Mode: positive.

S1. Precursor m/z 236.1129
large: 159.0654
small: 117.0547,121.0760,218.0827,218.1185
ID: By mass alone: 159.0654 C7H11O4+, 121.0760 C7H9N2+. No confident formula. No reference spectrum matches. Retention 99 s.

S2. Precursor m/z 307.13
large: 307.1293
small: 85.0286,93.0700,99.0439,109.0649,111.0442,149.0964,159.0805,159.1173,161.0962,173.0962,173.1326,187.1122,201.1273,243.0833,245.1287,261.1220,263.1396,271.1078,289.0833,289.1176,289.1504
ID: By mass alone: 173.1326 C13H17+, 159.1173 C12H15+, 149.0964 C10H13O+, 111.0442 C6H7O2+, 109.0649 C7H9O+, 99.0439 C5H7O2+, 93.0700 C7H9+, 85.0286 C4H5O2+. No confident formula. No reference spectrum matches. Retention 100 s.

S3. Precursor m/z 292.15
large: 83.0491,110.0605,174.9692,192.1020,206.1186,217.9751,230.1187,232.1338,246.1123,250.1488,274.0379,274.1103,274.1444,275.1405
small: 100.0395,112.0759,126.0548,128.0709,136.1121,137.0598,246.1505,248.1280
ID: By mass alone: 136.1121 C9H14N+, 128.0709 C6H10NO2+, 126.0548 C6H8NO2+, 112.0759 C6H10NO+, 110.0605 C6H8NO+, 100.0395 C4H6NO2+, 83.0491 C5H7O+. No confident formula. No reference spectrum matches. Retention 100 s.

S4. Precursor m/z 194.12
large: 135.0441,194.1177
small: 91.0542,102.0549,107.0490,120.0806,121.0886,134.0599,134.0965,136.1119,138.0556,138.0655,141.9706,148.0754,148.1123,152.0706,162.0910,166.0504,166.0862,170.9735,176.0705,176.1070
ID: No confident formula. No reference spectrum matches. Retention 101 s.

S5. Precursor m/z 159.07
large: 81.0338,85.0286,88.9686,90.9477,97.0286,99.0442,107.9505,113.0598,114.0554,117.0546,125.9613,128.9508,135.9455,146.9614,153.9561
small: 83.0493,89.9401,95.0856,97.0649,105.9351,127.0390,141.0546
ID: Reads as inorganic or metal-containing ion. A better scan would help confirm this. Retention 101 s.

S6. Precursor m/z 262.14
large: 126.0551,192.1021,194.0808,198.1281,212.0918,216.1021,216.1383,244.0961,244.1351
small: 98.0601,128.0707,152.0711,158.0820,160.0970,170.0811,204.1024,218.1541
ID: By mass alone: 170.0811 C8H12NO3+, 160.0970 C7H14NO3+, 152.0711 C8H10NO2+, 128.0707 C6H10NO2+, 126.0551 C6H8NO2+, 98.0601 C5H8NO+. No confident formula. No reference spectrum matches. Retention 101 s.

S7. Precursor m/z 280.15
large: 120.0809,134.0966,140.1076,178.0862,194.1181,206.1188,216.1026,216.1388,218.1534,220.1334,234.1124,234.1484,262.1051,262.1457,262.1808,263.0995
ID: By mass alone: 140.1076 C8H14NO+. No confident formula. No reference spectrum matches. Retention 103 s.

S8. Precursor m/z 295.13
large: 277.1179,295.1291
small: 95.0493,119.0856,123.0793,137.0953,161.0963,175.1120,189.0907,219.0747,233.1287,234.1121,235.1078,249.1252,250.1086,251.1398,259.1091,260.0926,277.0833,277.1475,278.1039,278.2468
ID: By mass alone: 119.0856 C9H11+, 95.0493 C6H7O+. No confident formula. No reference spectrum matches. Retention 103 s.

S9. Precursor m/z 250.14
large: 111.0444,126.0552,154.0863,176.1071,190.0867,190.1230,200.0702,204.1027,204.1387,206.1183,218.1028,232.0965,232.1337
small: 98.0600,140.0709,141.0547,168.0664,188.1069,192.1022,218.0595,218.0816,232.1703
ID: By mass alone: 154.0863 C8H12NO2+, 141.0547 C7H9O3+, 140.0709 C7H10NO2+, 126.0552 C6H8NO2+, 111.0444 C6H7O2+, 98.0600 C5H8NO+. No confident formula. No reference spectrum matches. Retention 106 s.

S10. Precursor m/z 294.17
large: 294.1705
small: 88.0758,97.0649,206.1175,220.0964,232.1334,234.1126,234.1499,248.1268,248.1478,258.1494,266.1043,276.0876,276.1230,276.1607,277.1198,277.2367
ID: By mass alone: 97.0649 C6H9O+, 88.0758 C4H10NO+. No confident formula. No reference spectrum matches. Retention 106 s.

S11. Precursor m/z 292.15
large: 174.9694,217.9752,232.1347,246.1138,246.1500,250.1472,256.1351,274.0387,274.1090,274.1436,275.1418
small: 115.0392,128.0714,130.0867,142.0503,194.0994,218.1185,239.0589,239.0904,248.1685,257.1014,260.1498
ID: By mass alone: 142.0503 C6H8NO3+, 130.0867 C6H12NO2+, 128.0714 C6H10NO2+, 115.0392 C5H7O3+. No confident formula. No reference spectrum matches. Retention 106 s.

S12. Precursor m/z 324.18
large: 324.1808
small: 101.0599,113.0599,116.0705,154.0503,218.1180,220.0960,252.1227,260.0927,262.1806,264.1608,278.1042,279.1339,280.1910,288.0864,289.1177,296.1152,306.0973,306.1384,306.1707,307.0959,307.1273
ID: By mass alone: 154.0503 C7H8NO3+, 116.0705 C5H10NO2+, 113.0599 C6H9O2+, 101.0599 C5H9O2+. No confident formula. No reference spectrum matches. Retention 107 s.

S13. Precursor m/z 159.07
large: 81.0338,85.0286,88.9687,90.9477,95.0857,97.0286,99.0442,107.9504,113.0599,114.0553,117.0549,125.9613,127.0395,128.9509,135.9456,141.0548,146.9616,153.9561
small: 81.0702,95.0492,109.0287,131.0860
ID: Reads as inorganic or metal-containing ion. A better scan would help confirm this. Retention 108 s.

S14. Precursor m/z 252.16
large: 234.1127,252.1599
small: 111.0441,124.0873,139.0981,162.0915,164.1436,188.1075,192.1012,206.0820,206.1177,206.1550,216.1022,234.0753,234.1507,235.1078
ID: By mass alone: 164.1436 C11H18N+. No confident formula. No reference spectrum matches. Retention 108 s.

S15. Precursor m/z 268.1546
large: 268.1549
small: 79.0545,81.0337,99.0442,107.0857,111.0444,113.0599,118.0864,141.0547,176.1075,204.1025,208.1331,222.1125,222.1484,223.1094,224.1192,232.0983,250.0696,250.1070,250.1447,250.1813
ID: By mass alone: 141.0547 C7H9O3+, 118.0864 C5H12NO2+, 111.0444 C6H7O2+, 107.0857 C8H11+, 99.0442 C5H7O2+, 81.0337 C5H5O+. No confident formula. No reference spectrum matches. Retention 109 s.

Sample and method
Source given for the study: environmental samples
MS platform: Q Exactive
Material: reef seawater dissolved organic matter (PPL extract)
Setting: coral reef, Moorea
Extract: solid-phase extraction (PPL)
Title: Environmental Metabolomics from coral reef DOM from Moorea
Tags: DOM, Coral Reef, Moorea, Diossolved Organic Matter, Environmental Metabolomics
